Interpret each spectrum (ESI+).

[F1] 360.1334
140.050:5[C10H6N+] 167.060:95[C11H7N2+ (*c1nccc2c1[nH]c1ccccc12)] 168.064:14 185.071:100[C11H9N2O+] 186.073:9 194.071:5[C12H8N3+] 195.054:19[C12H7N2O+ (*C(=O)c1nccc2c1[nH]c1ccccc12)] 213.065:32[C12H9N2O2+] 223.073:5 296.119:11[C20H14N3+] 314.128:66[C20H16N3O+] 315.131:11 360.132:8[precursor]
Which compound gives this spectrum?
Likely O=C(NC(Cc1ccccc1)C(=O)O)c1nccc2c1[nH]c1ccccc12 (C21H17N3O3, [M+H]+). Likely class: Carboxylic acids and derivatives. Retention 6.0 min.
Chance of each structure for C21H17N3O3 [M+H]+: 0.73 O=C(NC(Cc1ccccc1)C(=O)O)c1nccc2c1[nH]c1ccccc12; 0.06 O=C(NC(Cc1ccccc1)C(=O)O)c1cc2c(cn1)[nH]c1ccccc12; 0.21 none of these

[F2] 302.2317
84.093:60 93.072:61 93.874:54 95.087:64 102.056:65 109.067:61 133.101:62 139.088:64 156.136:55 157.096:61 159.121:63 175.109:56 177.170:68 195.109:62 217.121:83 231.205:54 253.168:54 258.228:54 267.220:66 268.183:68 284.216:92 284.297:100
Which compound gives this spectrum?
Composition C16H32NO4+; not identified further. A better scan would help confirm this. Retention 6.0 min.

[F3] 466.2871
109.104:11 129.064:12 141.064:14 151.094:11 169.094:11[C6H14N2NaO2+] 182.128:12 185.174:11 234.234:15 239.090:11 245.124:11 281.122:14 311.948:12 315.847:12 374.293:13[C20H40NO5+] 377.244:15 395.250:49 396.254:46[C20H34N3O5+] 414.822:13 422.265:12 448.277:21[C22H39N3NaO5+] 464.285:12 466.286:100[precursor]
Annotation?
Likely formula C22H41N3O6 ([M+Na]+, ion C22H41N3NaO6+). A better scan would help confirm this. Retention 6.0 min.

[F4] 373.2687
84.045:38[C4H6NO+] 109.101:38[C8H13+] 110.071:16 110.109:18 113.071:43[C5H9N2O+] 123.117:22[C9H15+] 130.087:16[C6H12NO2+] 159.075:59[C6H11N2O3+] 160.079:16 177.086:24[C6H13N2O4+] 193.939:18 196.088:16 197.187:33 224.239:19[C15H30N+] 252.231:100[C16H30NO+] 254.213:27[C15H28NO2+] 270.244:57[C16H32NO2+] 271.244:20 280.221:67 298.236:22[C17H32NO3+] 355.258:76[C19H35N2O4+] 356.260:20
Annotation?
Ion formula probably C19H37N2O5+. Retention 6.0 min.

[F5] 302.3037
88.077:5 100.078:2 102.092:3 104.072:2 106.086:10 109.102:2[C8H13+] 121.102:2[C9H13+] 133.104:2 148.977:2 159.119:2 171.117:2 176.087:2 178.033:2 178.113:1 190.141:2 252.085:2 258.277:6[C16H36NO+] 259.278:2 267.142:2 284.294:14[C18H38NO+] 285.296:5 302.304:100[precursor]
Identity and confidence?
Ion formula probably C18H40NO2+. Retention 6.0 min.

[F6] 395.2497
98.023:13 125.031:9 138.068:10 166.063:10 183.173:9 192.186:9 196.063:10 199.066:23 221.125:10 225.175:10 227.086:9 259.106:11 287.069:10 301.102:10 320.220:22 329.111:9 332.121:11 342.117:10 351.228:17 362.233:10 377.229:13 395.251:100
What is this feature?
Ion formula probably C19H36N2NaO5+. This ion alone may not settle the call. Retention 6.0 min.

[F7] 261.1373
127.055:6[C10H7+] 128.060:12 129.068:17[C10H9+] 130.067:5[C9H8N+] 142.063:6 154.064:6[C11H8N+] 156.080:23[C11H10N+] 157.085:6 182.081:7 183.091:100[C12H11N2+] 184.094:19 201.104:5 261.137:41[precursor]
What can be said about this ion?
[M+H]+ of C18H16N2; a weak lead is 2,5-dibenzylpyrazine, c1ccc(Cc2cnc(Cc3ccccc3)cn2)cc1 or something close to it. Retention 6.1 min.
Chance of each structure for C18H16N2 [M+H]+: 0.36 2,5-dibenzylpyrazine, c1ccc(Cc2cnc(Cc3ccccc3)cn2)cc1; 0.04 4,6-dibenzylpyrimidine, c1ccc(Cc2cc(Cc3ccccc3)ncn2)cc1; 0.60 none of these

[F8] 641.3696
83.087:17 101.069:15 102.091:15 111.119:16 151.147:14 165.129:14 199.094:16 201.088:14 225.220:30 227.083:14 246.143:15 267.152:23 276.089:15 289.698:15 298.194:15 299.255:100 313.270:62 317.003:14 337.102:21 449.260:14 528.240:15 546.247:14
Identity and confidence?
Composition C30H57O14+; not identified further. A better scan would help confirm this. Retention 6.2 min.

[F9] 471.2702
85.101:5[C6H13+] 95.085:5[C7H11+] 98.984:9[H4O4P+] 109.101:7[C8H13+] 111.115:5 155.011:9 165.078:4 173.018:10 178.134:4 207.211:6[C15H27+] 299.257:100[C18H35O3+] 300.260:29 307.067:4 319.130:6 339.153:4[C14H28O7P+] 359.062:4 449.766:5
Which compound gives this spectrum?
Probably LPG 15:0, C21H43O9P, as [M+H]+. Retention 6.2 min.

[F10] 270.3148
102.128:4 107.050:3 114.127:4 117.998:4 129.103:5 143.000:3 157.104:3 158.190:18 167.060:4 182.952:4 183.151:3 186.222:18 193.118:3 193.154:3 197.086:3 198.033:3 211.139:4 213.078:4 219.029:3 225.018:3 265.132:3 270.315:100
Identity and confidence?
Ion formula probably C18H40N+. Retention 6.3 min.

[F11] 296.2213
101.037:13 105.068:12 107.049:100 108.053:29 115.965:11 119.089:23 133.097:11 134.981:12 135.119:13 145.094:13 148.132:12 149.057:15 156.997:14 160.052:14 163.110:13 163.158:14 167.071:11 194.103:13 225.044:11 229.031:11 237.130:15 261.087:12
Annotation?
Ion formula probably C17H30NO3+. Some main peaks are unassigned, so the spectrum may be mixed. Retention 6.3 min.

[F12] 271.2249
79.055:12[C6H7+] 81.072:29[C6H9+] 85.103:9[C6H13+] 90.028:9 95.052:9 95.086:100[C7H11+] 96.089:17 109.101:41[C8H13+] 111.081:8[C7H11O+] 115.085:10 128.063:8 146.978:10 156.173:13 157.101:9 158.191:39 159.196:12 167.054:9 168.065:9 186.220:15 211.142:11 239.152:9 253.118:8
Best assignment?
Ion formula probably C16H31O3+. A better scan would help confirm this. Retention 6.4 min.

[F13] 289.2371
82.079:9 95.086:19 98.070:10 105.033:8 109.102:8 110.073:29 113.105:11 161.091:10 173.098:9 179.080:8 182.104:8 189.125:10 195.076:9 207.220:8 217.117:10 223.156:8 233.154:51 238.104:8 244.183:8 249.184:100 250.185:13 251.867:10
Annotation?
Unassigned. Retention 6.4 min.

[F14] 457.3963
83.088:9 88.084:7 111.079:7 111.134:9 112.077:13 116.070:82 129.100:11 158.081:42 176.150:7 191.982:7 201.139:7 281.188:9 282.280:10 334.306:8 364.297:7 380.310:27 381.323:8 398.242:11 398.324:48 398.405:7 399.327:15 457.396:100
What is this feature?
Neutral losses: C3H9N to 398.324. By mass alone: 116.070 C5H10NO2+, 112.077 C6H10NO+. Retention 6.5 min.

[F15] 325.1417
89.038:8[C7H5+] 95.091:8 105.073:9 128.065:9 145.028:11[C9H5O2+] 163.036:9 165.071:9[C13H9+] 166.080:9 167.085:100[C13H11+] 168.094:9 177.070:26[C14H9+] 178.077:46 179.086:19[C14H11+] 194.068:13 195.081:54[C14H11O+] 195.119:14[C15H15+] 205.069:12 206.071:14 223.077:19[C15H11O2+] 224.082:11 233.056:13 261.089:11[C18H13O2+]
What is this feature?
Ion formula probably C20H21O4+. Retention 6.7 min.

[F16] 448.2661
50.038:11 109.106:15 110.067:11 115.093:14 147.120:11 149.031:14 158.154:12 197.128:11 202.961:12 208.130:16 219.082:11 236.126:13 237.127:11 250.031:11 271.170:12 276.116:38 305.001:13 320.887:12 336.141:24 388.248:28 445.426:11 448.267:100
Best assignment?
Neutral losses: C2H4O2 to 388.248. Retention 6.8 min.

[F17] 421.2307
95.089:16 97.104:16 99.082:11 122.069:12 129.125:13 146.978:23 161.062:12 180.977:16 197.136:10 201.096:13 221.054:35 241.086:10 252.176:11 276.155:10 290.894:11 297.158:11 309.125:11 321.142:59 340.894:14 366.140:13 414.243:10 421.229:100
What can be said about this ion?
[M+Na]+ of C18H39O7P; best candidate, uncertain: Tri(butoxyethyl)phosphate, CCCCOCCOP(=O)(OCCOCCCC)OCCOCCCC. Retention 6.9 min.

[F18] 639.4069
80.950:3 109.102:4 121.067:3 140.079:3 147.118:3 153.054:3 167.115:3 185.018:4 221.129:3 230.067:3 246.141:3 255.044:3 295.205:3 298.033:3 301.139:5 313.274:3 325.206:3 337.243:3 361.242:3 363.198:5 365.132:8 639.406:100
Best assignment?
Ion formula probably C33H60NaO10+. This ion alone may not settle the call. Retention 7.2 min.

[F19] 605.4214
58.037:2 131.068:2 140.117:2 143.938:2 169.158:2[C11H21O+] 203.015:2 203.057:2[C8H11O6+] 233.092:2 233.189:2 270.078:2 277.213:2 301.139:12 301.212:2 302.145:3 307.192:2[C18H27O4+] 325.214:2 326.212:2 327.229:20 328.231:6 459.293:2[C22H44NaO8+] 559.507:2 605.422:100[precursor]
Best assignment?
[M+Na]+ of C30H62O10; a weak lead is Polidocanol, CCCCCCCCCCCCOCCOCCOCCOCCOCCOCCOCCOCCOCCO or something close to it. This ion alone may not settle the call. Retention 7.2 min.

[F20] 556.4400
89.061:28[C4H9O2+] 133.086:100[C6H13O3+] 134.093:18 158.092:13 167.125:15 176.121:14 177.113:25[C8H17O4+] 211.141:13 245.137:12[C12H21O5+] 265.160:23 266.156:11 283.178:15 289.184:10 301.134:22 327.193:17 327.227:13 371.223:57 372.230:18 383.168:11 424.030:10 472.256:11 501.330:11
Which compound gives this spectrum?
Likely formula C28H58O9 ([M+NH4]+, ion C28H62NO9+). Retention 7.2 min.
Chance of each structure for C28H58O9 [M+NH4]+: 0.50 Octaethylene glycol monododecyl ether, CCCCCCCCCCCCOCCOCCOCCOCCOCCOCCOCCOCCO; 0.50 none of these

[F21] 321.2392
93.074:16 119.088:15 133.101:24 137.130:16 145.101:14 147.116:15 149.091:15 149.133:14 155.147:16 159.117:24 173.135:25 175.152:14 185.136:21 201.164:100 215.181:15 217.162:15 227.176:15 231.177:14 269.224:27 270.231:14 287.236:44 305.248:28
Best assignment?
Ion formula probably C20H33O3+. A better scan would help confirm this. Retention 7.4 min.

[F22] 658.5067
89.060:38[C4H9O2+] 115.114:14 133.086:100[C6H13O3+] 134.089:19 155.100:13 177.112:50[C8H17O4+] 178.118:21 211.150:13[C16H19+] 221.135:33[C17H17+] 221.185:16 265.167:18[C12H25O6+] 321.235:18 327.226:54 328.228:32[C21H30NO2+] 329.259:13 349.245:15 355.194:15 359.231:12 415.248:14 459.276:59[C20H43O11+] 460.282:27 658.500:39
What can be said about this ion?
Ion formula probably C33H72NO11+. A better scan would help confirm this. Retention 7.6 min.

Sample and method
Source given for the study: environmental samples
MS platform: maXis
Preparation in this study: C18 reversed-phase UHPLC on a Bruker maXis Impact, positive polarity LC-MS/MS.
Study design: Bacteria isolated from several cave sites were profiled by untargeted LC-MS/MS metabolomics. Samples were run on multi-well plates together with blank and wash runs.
Material: bacterial isolate
Setting: cave
Project: Cave Bacteria Metabolic Profiling
Tags: Cave Bacteria
